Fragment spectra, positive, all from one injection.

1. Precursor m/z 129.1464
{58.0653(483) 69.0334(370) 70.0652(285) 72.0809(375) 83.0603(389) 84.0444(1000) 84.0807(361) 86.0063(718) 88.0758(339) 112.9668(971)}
No annotation. Observed at 62 s.

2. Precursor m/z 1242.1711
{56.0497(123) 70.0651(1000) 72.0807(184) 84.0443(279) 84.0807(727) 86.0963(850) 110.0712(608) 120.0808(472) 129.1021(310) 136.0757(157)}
By mass alone: 136.0757 C8H10NO+, 129.1021 C6H13N2O+, 110.0712 C5H8N3+, 86.0963 C5H12N+, 84.0807 C5H10N+, 84.0443 C4H6NO+, 72.0807 C4H10N+, 70.0651 C4H8N+, 56.0497 C3H6N+. Observed at 279 s.

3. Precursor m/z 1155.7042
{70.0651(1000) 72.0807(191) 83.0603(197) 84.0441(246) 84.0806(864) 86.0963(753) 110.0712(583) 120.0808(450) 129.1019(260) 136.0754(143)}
By mass alone: 136.0754 C8H10NO+, 129.1019 C6H13N2O+, 110.0712 C5H8N3+, 86.0963 C5H12N+, 84.0806 C5H10N+, 84.0441 C4H6NO+, 83.0603 C4H7N2+, 72.0807 C4H10N+, 70.0651 C4H8N+. Observed at 280 s.

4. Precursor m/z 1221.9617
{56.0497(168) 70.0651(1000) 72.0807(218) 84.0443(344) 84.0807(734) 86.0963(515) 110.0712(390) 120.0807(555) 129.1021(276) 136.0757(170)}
By mass alone: 136.0757 C8H10NO+, 129.1021 C6H13N2O+, 110.0712 C5H8N3+, 86.0963 C5H12N+, 84.0807 C5H10N+, 84.0443 C4H6NO+, 72.0807 C4H10N+, 70.0651 C4H8N+, 56.0497 C3H6N+. Observed at 284 s.

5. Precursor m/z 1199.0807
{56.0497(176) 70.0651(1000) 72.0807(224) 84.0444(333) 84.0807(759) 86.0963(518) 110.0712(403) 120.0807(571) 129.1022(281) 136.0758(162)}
By mass alone: 136.0758 C8H10NO+, 129.1022 C6H13N2O+, 110.0712 C5H8N3+, 86.0963 C5H12N+, 84.0807 C5H10N+, 84.0444 C4H6NO+, 72.0807 C4H10N+, 70.0651 C4H8N+, 56.0497 C3H6N+. Observed at 284 s.

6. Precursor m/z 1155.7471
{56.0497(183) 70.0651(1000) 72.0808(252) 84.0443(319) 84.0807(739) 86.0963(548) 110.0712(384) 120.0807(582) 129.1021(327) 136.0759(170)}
By mass alone: 136.0759 C8H10NO+, 129.1021 C6H13N2O+, 110.0712 C5H8N3+, 86.0963 C5H12N+, 84.0807 C5H10N+, 84.0443 C4H6NO+, 72.0808 C4H10N+, 70.0651 C4H8N+, 56.0497 C3H6N+. Observed at 285 s.

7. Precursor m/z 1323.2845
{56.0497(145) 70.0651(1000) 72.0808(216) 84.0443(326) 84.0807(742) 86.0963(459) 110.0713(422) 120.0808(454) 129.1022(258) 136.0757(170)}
By mass alone: 136.0757 C8H10NO+, 129.1022 C6H13N2O+, 110.0713 C5H8N3+, 86.0963 C5H12N+, 84.0807 C5H10N+, 84.0443 C4H6NO+, 72.0808 C4H10N+, 70.0651 C4H8N+, 56.0497 C3H6N+. Observed at 287 s.

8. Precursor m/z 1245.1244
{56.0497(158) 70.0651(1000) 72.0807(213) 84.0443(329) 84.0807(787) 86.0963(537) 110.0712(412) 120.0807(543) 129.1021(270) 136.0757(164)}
By mass alone: 136.0757 C8H10NO+, 129.1021 C6H13N2O+, 110.0712 C5H8N3+, 86.0963 C5H12N+, 84.0807 C5H10N+, 84.0443 C4H6NO+, 72.0807 C4H10N+, 70.0651 C4H8N+, 56.0497 C3H6N+. Observed at 288 s.

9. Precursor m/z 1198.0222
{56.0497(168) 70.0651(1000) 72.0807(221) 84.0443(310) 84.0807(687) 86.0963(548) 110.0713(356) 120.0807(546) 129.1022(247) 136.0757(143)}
By mass alone: 136.0757 C8H10NO+, 129.1022 C6H13N2O+, 110.0713 C5H8N3+, 86.0963 C5H12N+, 84.0807 C5H10N+, 84.0443 C4H6NO+, 72.0807 C4H10N+, 70.0651 C4H8N+, 56.0497 C3H6N+. Observed at 290 s.

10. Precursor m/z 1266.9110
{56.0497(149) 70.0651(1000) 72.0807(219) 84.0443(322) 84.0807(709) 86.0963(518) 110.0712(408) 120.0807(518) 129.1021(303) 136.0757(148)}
By mass alone: 136.0757 C8H10NO+, 129.1021 C6H13N2O+, 110.0712 C5H8N3+, 86.0963 C5H12N+, 84.0807 C5H10N+, 84.0443 C4H6NO+, 72.0807 C4H10N+, 70.0651 C4H8N+, 56.0497 C3H6N+. Observed at 291 s.

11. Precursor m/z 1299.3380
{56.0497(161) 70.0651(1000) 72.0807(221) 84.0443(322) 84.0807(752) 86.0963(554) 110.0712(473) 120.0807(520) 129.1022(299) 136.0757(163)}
By mass alone: 136.0757 C8H10NO+, 129.1022 C6H13N2O+, 110.0712 C5H8N3+, 86.0963 C5H12N+, 84.0807 C5H10N+, 84.0443 C4H6NO+, 72.0807 C4H10N+, 70.0651 C4H8N+, 56.0497 C3H6N+. Observed at 293 s.

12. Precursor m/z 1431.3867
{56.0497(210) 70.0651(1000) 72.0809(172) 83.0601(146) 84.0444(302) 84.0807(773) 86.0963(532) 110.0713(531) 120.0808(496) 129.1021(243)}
By mass alone: 129.1021 C6H13N2O+, 110.0713 C5H8N3+, 86.0963 C5H12N+, 84.0807 C5H10N+, 84.0444 C4H6NO+, 83.0601 C4H7N2+, 72.0809 C4H10N+, 70.0651 C4H8N+, 56.0497 C3H6N+. Observed at 293 s.

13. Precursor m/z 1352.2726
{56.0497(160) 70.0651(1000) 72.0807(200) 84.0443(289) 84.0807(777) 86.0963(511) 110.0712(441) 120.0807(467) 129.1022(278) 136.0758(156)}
By mass alone: 136.0758 C8H10NO+, 129.1022 C6H13N2O+, 110.0712 C5H8N3+, 86.0963 C5H12N+, 84.0807 C5H10N+, 84.0443 C4H6NO+, 72.0807 C4H10N+, 70.0651 C4H8N+, 56.0497 C3H6N+. Observed at 295 s.

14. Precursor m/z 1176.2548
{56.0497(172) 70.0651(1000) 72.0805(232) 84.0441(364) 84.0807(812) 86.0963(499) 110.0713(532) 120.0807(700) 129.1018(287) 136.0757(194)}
By mass alone: 136.0757 C8H10NO+, 129.1018 C6H13N2O+, 110.0713 C5H8N3+, 86.0963 C5H12N+, 84.0807 C5H10N+, 84.0441 C4H6NO+, 72.0805 C4H10N+, 70.0651 C4H8N+, 56.0497 C3H6N+. Observed at 295 s.

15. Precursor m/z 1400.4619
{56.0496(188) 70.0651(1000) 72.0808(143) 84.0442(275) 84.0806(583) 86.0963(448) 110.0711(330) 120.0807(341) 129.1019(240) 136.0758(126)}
By mass alone: 136.0758 C8H10NO+, 129.1019 C6H13N2O+, 110.0711 C5H8N3+, 86.0963 C5H12N+, 84.0806 C5H10N+, 84.0442 C4H6NO+, 72.0808 C4H10N+, 70.0651 C4H8N+, 56.0496 C3H6N+. Observed at 295 s.

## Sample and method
Sample origin: Mus musculus
MS platform: Q Exactive
Extract: 70% methanol
Material: blood serum
Genotype: wild type
Study: BAAT knockout mouse metabolome
